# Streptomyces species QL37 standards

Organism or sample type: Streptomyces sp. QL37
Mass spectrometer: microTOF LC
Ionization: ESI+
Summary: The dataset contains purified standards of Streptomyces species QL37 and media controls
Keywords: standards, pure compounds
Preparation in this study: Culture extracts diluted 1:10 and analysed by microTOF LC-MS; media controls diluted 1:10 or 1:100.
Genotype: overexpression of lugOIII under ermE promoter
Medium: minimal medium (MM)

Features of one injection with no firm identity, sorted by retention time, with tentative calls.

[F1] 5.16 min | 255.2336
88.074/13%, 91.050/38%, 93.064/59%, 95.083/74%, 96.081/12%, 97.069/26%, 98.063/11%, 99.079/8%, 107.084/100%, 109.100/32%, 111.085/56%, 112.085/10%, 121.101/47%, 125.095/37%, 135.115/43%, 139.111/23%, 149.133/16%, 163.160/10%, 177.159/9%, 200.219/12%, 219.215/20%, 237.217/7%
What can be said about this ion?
No formula scored well. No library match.

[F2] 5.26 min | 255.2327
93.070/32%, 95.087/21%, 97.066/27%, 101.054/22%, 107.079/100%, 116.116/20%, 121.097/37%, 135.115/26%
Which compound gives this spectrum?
Tentative composition C16H31O2+. Some main peaks are unassigned, so the spectrum may be mixed.

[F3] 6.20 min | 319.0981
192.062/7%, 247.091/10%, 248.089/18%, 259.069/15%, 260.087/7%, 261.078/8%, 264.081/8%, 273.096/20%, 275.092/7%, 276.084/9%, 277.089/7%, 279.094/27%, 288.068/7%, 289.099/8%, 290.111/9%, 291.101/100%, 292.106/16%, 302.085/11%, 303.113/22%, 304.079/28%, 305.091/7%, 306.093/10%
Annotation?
Tentative composition C20H15O4+. Some main peaks are unassigned, so the spectrum may be mixed.

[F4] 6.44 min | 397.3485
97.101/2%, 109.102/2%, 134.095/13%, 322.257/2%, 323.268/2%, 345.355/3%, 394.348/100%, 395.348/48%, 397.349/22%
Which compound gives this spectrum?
Tentative composition C28H45O+. This scan alone may not settle the call. Some main peaks are unassigned, so the spectrum may be mixed.

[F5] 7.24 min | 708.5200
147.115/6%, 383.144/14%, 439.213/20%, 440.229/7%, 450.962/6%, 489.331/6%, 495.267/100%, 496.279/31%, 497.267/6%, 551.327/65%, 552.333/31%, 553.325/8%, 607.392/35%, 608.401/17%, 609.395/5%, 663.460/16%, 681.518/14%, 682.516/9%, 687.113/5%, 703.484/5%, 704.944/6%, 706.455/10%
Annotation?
Mass differences fit C2H7N to 663.460. Tentative formulas, best first: C44H70NO6+ (73% of fragment height). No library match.

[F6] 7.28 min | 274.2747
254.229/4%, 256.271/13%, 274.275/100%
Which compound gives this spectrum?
Ion formula C16H36NO2+; adduct and structure open. This scan alone may not settle the call.
